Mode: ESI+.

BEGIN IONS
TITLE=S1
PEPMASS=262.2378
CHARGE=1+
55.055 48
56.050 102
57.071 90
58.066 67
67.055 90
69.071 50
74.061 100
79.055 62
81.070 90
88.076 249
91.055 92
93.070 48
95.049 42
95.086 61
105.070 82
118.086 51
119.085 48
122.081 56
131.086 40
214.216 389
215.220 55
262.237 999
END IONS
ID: Tentatively N,N-bis(2-hydroxyethyl)decan-1-amine oxide, CCCCCCCCCC[N+]([O-])(CCO)CCO or a related isomer (C14H31NO3, [M+H]+). A better scan would help confirm this. Observed at 2.5 min.
Annotated peaks: 262.237 precursor; 214.216 C13H28NO+ loss of CH4O2; 122.081 C4H12NO3+ loss of C10H20; 119.085 C9H11+ loss of C5H21NO3; 118.086 C5H12NO2+ loss of C9H20O; 105.070 C8H9+ loss of C6H23NO3; 95.086 C7H11+ loss of C7H21NO3; 95.049 C6H7O+ loss of C8H25NO2; 93.070 C7H9+ loss of C7H23NO3; 91.055 C7H7+ loss of C7H25NO3; 88.076 C4H10NO+ loss of C10H22O2; 81.070 C6H9+ loss of C8H23NO3; 79.055 C6H7+ loss of C8H25NO3; 74.061 C3H8NO+ loss of C11H24O2; 69.071 C5H9+ loss of C9H23NO3; 67.055 C5H7+ loss of C9H25NO3; 58.066 C3H8N+; 57.071 C4H9+; 56.050 C3H6N+; 55.055 C4H7+
Candidates for C14H31NO3 [M+H]+, with the chance of each: N,N-bis(2-hydroxyethyl)decan-1-amine oxide, CCCCCCCCCC[N+]([O-])(CCO)CCO: 0.57; other: 0.43

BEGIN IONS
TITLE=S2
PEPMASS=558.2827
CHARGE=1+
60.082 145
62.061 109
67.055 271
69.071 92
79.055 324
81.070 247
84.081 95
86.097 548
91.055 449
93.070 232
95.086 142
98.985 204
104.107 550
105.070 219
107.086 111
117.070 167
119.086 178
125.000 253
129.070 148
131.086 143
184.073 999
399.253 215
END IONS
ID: Tentative formulas, best first: C27H45NO9P+, score 0.64. Top candidate: [M+H]+ of C27H44NO9P. Under C27H45NO9P+: peaks explained: 184.073 C5H15NO4P+, 131.086 C10H11+, 129.070 C10H9+, 125.000 C2H6O4P+, 119.086 C9H11+, 117.070 C9H9+, 107.086 C8H11+, 105.070 C8H9+, 104.107 C5H14NO+, 98.985 H4O4P+, 95.086 C7H11+, 93.070 C7H9+, 91.055 C7H7+, 86.097 C5H12N+, 84.081 C5H10N+, 81.070 C6H9+, 79.055 C6H7+, 69.071 C5H9+, 67.055 C5H7+, 62.061 C2H8NO+, 60.082 C3H10N+. Observed at 2.6 min.

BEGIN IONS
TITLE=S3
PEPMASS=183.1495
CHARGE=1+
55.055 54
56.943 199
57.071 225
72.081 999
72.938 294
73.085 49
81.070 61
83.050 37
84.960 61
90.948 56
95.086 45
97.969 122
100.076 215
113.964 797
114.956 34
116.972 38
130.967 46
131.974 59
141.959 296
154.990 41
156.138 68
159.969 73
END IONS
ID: C10H19N2O+; most likely C10H18N2O as [M+H]+. No structure assigned. Much of the strong signal is not assigned to this ion. Observed at 2.5 min.

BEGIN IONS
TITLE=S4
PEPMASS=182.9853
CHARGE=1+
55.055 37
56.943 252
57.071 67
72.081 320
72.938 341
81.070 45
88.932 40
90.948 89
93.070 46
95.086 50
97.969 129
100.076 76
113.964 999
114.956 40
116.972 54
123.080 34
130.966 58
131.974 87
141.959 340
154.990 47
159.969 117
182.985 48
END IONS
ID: Reads as inorganic or metal-containing ion. Observed at 2.5 min.

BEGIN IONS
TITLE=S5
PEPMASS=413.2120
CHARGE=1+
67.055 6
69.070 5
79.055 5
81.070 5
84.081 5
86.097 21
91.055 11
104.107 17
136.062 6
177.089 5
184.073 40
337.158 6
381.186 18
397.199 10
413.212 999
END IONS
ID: Precursor loses CH4O to 381.186. Small ions: 104.107 C5H14NO+, 91.055 C7H7+, 86.097 C5H12N+, 84.081 C5H10N+, 81.070 C6H9+, 79.055 C6H7+, 69.070 C5H9+, 67.055 C5H7+. Possible markers: 104.107 (choline), 91.055 (benzyl or tropylium). Observed at 2.5 min.

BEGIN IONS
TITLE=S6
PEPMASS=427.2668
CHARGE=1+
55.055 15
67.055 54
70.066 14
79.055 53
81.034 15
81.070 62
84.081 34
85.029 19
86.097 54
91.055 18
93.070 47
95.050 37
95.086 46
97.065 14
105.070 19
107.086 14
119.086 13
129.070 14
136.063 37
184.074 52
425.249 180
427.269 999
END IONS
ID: Small ions: 129.070 C10H9+, 119.086 C9H11+, 107.086 C8H11+, 105.070 C8H9+, 97.065 C6H9O+, 95.086 C7H11+, 95.050 C6H7O+, 93.070 C7H9+, 91.055 C7H7+, 86.097 C5H12N+, 85.029 C4H5O2+, 84.081 C5H10N+, 81.070 C6H9+, 81.034 C5H5O+, 79.055 C6H7+, 70.066 C4H8N+, 67.055 C5H7+, 55.055 C4H7+. Possible markers: 84.081 (lysine or pipecolate immonium). Observed at 2.5 min.

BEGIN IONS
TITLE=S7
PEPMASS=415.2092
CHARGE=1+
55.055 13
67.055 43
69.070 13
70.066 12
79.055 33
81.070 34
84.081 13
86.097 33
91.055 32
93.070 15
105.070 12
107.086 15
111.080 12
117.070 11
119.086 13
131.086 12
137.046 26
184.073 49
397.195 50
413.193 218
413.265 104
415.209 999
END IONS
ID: Small ions: 137.046 C5H5N4O+, 131.086 C10H11+, 119.086 C9H11+, 117.070 C9H9+, 107.086 C8H11+, 105.070 C8H9+, 93.070 C7H9+, 91.055 C7H7+, 86.097 C5H12N+, 84.081 C5H10N+, 81.070 C6H9+, 79.055 C6H7+, 70.066 C4H8N+, 69.070 C5H9+, 67.055 C5H7+, 55.055 C4H7+. Observed at 2.5 min.

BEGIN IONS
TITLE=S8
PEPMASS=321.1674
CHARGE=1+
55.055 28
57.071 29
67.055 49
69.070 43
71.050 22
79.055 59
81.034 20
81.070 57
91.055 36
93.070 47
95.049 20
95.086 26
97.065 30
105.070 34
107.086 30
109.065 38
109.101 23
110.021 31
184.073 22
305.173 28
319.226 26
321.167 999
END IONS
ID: Small ions: 109.101 C8H13+, 109.065 C7H9O+, 107.086 C8H11+, 105.070 C8H9+, 97.065 C6H9O+, 95.086 C7H11+, 95.049 C6H7O+, 93.070 C7H9+, 91.055 C7H7+, 81.070 C6H9+, 81.034 C5H5O+, 79.055 C6H7+, 71.050 C4H7O+, 69.070 C5H9+, 67.055 C5H7+, 57.071 C4H9+, 55.055 C4H7+. Possible markers: 91.055 (benzyl or tropylium). Observed at 2.5 min.

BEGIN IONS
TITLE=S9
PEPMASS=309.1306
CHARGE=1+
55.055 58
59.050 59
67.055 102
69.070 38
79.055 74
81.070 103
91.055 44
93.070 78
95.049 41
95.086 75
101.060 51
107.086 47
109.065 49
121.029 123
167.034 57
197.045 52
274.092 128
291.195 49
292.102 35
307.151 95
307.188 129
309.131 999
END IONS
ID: Small ions: 109.065 C7H9O+, 107.086 C8H11+, 101.060 C5H9O2+, 95.086 C7H11+, 95.049 C6H7O+, 93.070 C7H9+, 91.055 C7H7+, 81.070 C6H9+, 79.055 C6H7+, 69.070 C5H9+, 67.055 C5H7+, 59.050 C3H7O+, 55.055 C4H7+. Possible markers: 91.055 (benzyl or tropylium). Observed at 2.5 min.

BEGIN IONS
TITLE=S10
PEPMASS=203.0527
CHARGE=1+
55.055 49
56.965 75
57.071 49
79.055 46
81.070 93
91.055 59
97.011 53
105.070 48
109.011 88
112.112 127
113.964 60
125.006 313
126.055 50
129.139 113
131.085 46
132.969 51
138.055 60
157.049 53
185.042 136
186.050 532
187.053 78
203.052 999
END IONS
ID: Tentatively Diphenylsulfoxide, [O-][S+](c1ccccc1)c1ccccc1 (C12H10OS, [M+H]+). Likely class: Benzene and substituted derivatives. Observed at 2.5 min.
Annotated peaks: 203.052 precursor; 186.050 C12H10S+•; 185.042 C12H9S+ loss of H2O; 131.085 C10H11+ loss of C2OS; 125.006 C6H5OS+ loss of C6H6; 109.011 C6H5S+ loss of C6H6O; 105.070 C8H9+ loss of C4H2OS; 97.011 C5H5S+ loss of C7H6O; 91.055 C7H7+ loss of C5H4OS; 79.055 C6H7+ loss of C6H4OS; 55.055 C4H7+ loss of C8H4OS
Candidates for C12H10OS [M+H]+, with the chance of each: Diphenylsulfoxide, [O-][S+](c1ccccc1)c1ccccc1: 0.67; other: 0.33

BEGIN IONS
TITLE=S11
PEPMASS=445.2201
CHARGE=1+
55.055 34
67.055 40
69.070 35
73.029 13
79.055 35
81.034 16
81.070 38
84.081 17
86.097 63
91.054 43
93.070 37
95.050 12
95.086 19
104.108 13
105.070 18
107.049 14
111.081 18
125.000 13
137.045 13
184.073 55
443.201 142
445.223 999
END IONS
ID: Small ions: 111.081 C7H11O+, 107.049 C7H7O+, 105.070 C8H9+, 104.108 C5H14NO+, 95.086 C7H11+, 95.050 C6H7O+, 93.070 C7H9+, 91.054 C7H7+, 86.097 C5H12N+, 84.081 C5H10N+, 81.070 C6H9+, 81.034 C5H5O+, 79.055 C6H7+, 73.029 C3H5O2+, 69.070 C5H9+, 67.055 C5H7+, 55.055 C4H7+. Possible markers: 91.054 (benzyl or tropylium). Observed at 2.5 min.

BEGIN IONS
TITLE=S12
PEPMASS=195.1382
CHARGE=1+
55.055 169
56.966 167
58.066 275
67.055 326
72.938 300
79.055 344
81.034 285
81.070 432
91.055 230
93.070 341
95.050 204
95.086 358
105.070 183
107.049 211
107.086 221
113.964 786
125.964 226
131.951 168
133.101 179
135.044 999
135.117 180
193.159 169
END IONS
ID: The ion is C12H19O2+. Observed at 2.6 min.
Annotated peaks: 135.117 C10H15+ loss of C2H4O2; 133.101 C10H13+ loss of C2H6O2; 107.086 C8H11+ loss of C4H8O2; 107.049 C7H7O+ loss of C5H12O; 105.070 C8H9+ loss of C4H10O2; 95.086 C7H11+ loss of C5H8O2; 95.050 C6H7O+ loss of C6H12O; 93.070 C7H9+ loss of C5H10O2; 91.055 C7H7+ loss of C5H12O2; 81.070 C6H9+ loss of C6H10O2; 81.034 C5H5O+ loss of C7H14O; 79.055 C6H7+ loss of C6H12O2; 67.055 C5H7+ loss of C7H12O2; 55.055 C4H7+ loss of C8H12O2

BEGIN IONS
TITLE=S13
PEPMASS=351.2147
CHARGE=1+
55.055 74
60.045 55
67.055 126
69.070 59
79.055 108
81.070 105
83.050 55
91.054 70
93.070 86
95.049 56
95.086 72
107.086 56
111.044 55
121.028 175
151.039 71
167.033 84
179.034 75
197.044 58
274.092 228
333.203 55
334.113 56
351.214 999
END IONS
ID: Small ions: 107.086 C8H11+, 95.086 C7H11+, 95.049 C6H7O+, 93.070 C7H9+, 91.054 C7H7+, 83.050 C5H7O+, 81.070 C6H9+, 79.055 C6H7+, 69.070 C5H9+, 67.055 C5H7+, 60.045 C2H6NO+, 55.055 C4H7+. Possible markers: 91.054 (benzyl or tropylium). Observed at 2.5 min.

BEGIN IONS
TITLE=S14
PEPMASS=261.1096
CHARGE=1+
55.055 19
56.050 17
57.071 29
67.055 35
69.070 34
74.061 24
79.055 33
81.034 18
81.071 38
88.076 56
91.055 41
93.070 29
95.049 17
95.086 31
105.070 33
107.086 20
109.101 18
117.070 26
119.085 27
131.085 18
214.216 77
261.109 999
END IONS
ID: C13H18NaO4+; most likely C13H18O4 as [M+Na]+. No structure assigned. Observed at 2.6 min.
Annotated peaks: 261.109 precursor; 131.085 C10H11+ loss of C3H7NaO4; 119.085 C9H11+ loss of C4H7NaO4; 117.070 C9H9+ loss of C4H9NaO4; 109.101 C8H13+ loss of C5H5NaO4; 107.086 C8H11+ loss of C5H7NaO4; 105.070 C8H9+ loss of C5H9NaO4; 95.086 C7H11+ loss of C6H7NaO4; 95.049 C6H7O+ loss of C7H11NaO3; 93.070 C7H9+ loss of C6H9NaO4; 91.055 C7H7+ loss of C6H11NaO4; 81.071 C6H9+ loss of C7H9NaO4; 81.034 C5H5O+ loss of C8H13NaO3; 79.055 C6H7+ loss of C7H11NaO4; 69.070 C5H9+ loss of C8H9NaO4; 67.055 C5H7+ loss of C8H11NaO4; 57.071 C4H9+; 55.055 C4H7+

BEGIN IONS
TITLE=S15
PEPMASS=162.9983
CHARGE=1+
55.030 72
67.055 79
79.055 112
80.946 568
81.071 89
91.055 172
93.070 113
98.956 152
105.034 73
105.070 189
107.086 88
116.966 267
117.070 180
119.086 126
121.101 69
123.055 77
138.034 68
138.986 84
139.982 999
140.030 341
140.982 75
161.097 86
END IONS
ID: Reads as inorganic or metal-containing ion. A better scan would help confirm this. Observed at 2.5 min.

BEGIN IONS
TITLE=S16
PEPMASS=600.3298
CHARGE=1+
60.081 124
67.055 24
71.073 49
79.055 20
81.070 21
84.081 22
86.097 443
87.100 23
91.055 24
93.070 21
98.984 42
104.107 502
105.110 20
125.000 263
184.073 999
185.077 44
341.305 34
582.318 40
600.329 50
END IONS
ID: C30H51NO9P+; most likely C30H50NO9P as [M+H]+. No structure assigned. Likely class: Glycerophospholipids. Observed at 2.6 min.
Annotated peaks: 600.329 precursor; 184.073 C5H15NO4P+; 125.000 C2H6O4P+; 104.107 C5H14NO+; 98.984 H4O4P+; 86.097 C5H12N+; 60.081 C3H10N+

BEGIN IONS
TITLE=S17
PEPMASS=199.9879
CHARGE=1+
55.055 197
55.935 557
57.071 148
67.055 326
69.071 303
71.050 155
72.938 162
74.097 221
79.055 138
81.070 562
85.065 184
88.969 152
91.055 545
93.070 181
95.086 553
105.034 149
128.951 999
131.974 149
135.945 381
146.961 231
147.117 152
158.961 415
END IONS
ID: Reads as inorganic or metal-containing ion. Observed at 2.6 min.

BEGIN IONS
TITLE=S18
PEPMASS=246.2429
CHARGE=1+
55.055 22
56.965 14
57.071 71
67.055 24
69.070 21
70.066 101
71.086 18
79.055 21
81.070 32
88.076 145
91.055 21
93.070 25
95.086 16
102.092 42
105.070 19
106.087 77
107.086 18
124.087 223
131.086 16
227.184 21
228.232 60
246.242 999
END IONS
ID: The ion is C14H32NO2+. Observed at 2.5 min.
Annotated peaks: 246.242 precursor; 228.232 C14H30NO+ loss of H2O; 107.086 C8H11+ loss of C6H21NO2; 95.086 C7H11+ loss of C7H21NO2; 93.070 C7H9+ loss of C7H23NO2; 81.070 C6H9+ loss of C8H23NO2; 79.055 C6H7+ loss of C8H25NO2; 71.086 C5H11+ loss of C9H21NO2; 69.070 C5H9+ loss of C9H23NO2; 67.055 C5H7+ loss of C9H25NO2; 57.071 C4H9+ loss of C10H23NO2; 55.055 C4H7+ loss of C10H25NO2

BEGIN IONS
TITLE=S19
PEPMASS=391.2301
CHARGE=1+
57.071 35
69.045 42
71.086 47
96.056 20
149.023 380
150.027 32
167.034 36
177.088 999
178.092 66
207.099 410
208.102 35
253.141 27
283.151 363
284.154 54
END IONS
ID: [M+H]+ of C15H30N6O6, probably Hexa(methoxymethyl)melamine, COCN(COC)c1nc(N(COC)COC)nc(N(COC)COC)n1. Likely class: Organonitrogen compounds. Observed at 2.5 min.
Annotated peaks: 149.023 C8H5O3+; 71.086 C5H11+; 69.045 C3H5N2+
Candidates for C15H30N6O6 [M+H]+, with the chance of each: Hexa(methoxymethyl)melamine, COCN(COC)c1nc(N(COC)COC)nc(N(COC)COC)n1: 0.78; other: 0.22

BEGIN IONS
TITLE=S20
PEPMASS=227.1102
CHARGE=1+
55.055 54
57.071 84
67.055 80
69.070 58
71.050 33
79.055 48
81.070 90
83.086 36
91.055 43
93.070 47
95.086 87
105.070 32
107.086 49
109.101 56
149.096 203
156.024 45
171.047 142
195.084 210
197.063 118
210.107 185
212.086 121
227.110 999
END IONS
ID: Ion formula probably C12H19O2S+. Observed at 2.5 min.
Annotated peaks: 227.110 precursor; 212.086 C11H16O2S+•; 210.107 C12H18OS+•; 197.063 C10H13O2S+ loss of C2H6; 195.084 C11H15OS+ loss of CH4O; 171.047 C8H11O2S+ loss of C4H8; 156.024 C7H8O2S+•; 149.096 C10H13O+ loss of C2H6OS; 109.101 C8H13+ loss of C4H6O2S; 107.086 C8H11+ loss of C4H8O2S; 105.070 C8H9+ loss of C4H10O2S; 95.086 C7H11+ loss of C5H8O2S; 93.070 C7H9+ loss of C5H10O2S; 91.055 C7H7+ loss of C5H12O2S; 83.086 C6H11+ loss of C6H8O2S; 81.070 C6H9+ loss of C6H10O2S; 79.055 C6H7+ loss of C6H12O2S; 71.050 C4H7O+ loss of C8H12OS; 69.070 C5H9+ loss of C7H10O2S; 67.055 C5H7+ loss of C7H12O2S; 57.071 C4H9+ loss of C8H10O2S; 55.055 C4H7+ loss of C8H12O2S

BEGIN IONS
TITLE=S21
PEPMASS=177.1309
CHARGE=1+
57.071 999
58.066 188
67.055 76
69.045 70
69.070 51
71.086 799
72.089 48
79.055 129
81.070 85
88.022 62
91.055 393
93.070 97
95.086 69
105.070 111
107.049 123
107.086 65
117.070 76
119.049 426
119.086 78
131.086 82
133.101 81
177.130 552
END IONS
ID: C9H21OS+; most likely C9H20OS as [M+H]+. No structure assigned. Observed at 2.6 min.
Annotated peaks: 177.130 precursor; 95.086 C7H11+ loss of C2H10OS; 81.070 C6H9+ loss of C3H12OS; 71.086 C5H11+ loss of C4H10OS; 69.070 C5H9+ loss of C4H12OS; 67.055 C5H7+ loss of C4H14OS; 57.071 C4H9+ loss of C5H12OS

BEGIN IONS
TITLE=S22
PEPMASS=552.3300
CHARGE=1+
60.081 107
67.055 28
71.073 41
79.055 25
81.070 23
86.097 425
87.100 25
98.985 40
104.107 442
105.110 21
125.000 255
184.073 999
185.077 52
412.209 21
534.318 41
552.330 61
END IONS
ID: A weak lead: LPC 18:2;O2, C26H50NO9P, [M+H]+. Observed at 2.6 min.
Annotated peaks: 552.330 precursor; 534.318 C26H49NO8P+ loss of H2O; 184.073 C5H15NO4P+; 125.000 C2H6O4P+; 104.107 C5H14NO+; 98.985 H4O4P+; 86.097 C5H12N+; 60.081 C3H10N+

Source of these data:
Sample origin: Mus musculus
Mass spectrometer: Q Exactive
Study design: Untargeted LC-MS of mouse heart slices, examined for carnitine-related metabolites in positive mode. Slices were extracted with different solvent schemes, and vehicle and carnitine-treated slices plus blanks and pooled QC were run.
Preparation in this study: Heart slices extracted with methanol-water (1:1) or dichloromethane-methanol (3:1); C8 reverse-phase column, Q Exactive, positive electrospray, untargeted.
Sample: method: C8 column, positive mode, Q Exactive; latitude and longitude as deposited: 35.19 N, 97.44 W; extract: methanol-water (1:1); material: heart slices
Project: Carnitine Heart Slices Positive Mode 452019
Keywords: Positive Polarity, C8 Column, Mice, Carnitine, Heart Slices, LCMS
